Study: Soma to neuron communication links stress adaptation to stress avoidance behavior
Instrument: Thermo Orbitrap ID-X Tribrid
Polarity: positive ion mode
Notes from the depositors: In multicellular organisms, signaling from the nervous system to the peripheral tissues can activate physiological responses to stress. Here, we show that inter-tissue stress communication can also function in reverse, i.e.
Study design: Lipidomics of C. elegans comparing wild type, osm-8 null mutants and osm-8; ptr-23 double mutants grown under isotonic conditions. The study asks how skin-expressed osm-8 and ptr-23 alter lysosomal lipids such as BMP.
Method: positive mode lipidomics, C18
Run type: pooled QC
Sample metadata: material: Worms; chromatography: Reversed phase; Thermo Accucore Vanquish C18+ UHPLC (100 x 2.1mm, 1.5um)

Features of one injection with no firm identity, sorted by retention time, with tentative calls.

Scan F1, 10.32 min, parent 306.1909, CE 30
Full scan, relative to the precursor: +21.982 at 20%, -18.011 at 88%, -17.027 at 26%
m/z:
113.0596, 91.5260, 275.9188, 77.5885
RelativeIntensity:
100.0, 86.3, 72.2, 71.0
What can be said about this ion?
Ion formula probably C14H28NO6+. This scan alone may not settle the call. Much of the strong signal is not assigned to this ion.

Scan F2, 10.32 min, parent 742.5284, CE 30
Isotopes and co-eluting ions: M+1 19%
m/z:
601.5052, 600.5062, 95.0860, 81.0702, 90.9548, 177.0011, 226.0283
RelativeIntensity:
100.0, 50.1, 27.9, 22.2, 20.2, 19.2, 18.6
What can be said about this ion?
Tentatively the lipid PE 36:4 (C41H74NO8P, [M+H]+). The selected precursor is its M+2 isotope peak. Confidence 0.61.

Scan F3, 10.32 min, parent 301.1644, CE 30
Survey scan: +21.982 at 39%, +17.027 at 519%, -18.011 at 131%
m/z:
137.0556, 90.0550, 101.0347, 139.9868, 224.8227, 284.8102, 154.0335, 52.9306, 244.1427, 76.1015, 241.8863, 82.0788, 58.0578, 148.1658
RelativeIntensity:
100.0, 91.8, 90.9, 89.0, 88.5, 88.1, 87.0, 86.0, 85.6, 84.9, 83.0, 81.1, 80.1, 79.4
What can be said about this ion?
Ion formula probably C15H25O6+. This ion alone may not settle the call. Much of the strong signal is not assigned to this ion.

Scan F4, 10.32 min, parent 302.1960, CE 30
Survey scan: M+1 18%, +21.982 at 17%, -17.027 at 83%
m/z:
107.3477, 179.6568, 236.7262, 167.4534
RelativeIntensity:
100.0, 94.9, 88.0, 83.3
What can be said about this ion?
Ion formula probably C15H28NO5+. This scan alone may not settle the call. Much of the strong signal is not assigned to this ion.

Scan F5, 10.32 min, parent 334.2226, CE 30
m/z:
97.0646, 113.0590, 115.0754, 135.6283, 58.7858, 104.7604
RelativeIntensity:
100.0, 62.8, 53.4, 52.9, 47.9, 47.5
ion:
C6H9O+, C6H9O2+, C6H11O2+, -, -, -
What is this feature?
Composition C16H32NO6+; not identified further. This scan alone may not settle the call. Confidence 0.92. The spectrum may be mixed.

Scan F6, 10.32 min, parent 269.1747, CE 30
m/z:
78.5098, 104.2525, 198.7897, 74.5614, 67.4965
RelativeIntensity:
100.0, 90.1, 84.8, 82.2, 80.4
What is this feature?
Ion formula probably C15H25O4+. This scan alone may not settle the call. Much of the strong signal is not assigned to this ion. The spectrum may be mixed.

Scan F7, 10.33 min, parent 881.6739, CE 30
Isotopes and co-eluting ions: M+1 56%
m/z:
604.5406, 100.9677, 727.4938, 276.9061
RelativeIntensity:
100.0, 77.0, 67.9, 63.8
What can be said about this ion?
Ion formula probably C50H94N2O8P+. This scan alone may not settle the call. Much of the strong signal is not assigned to this ion.

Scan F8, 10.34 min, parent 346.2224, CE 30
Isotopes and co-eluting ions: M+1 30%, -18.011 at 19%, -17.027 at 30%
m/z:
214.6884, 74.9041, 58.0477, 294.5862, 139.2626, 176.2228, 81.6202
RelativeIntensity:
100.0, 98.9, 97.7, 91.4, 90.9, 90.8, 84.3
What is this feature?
Ion formula probably C17H32NO6+. This scan alone may not settle the call. Much of the strong signal is not assigned to this ion.
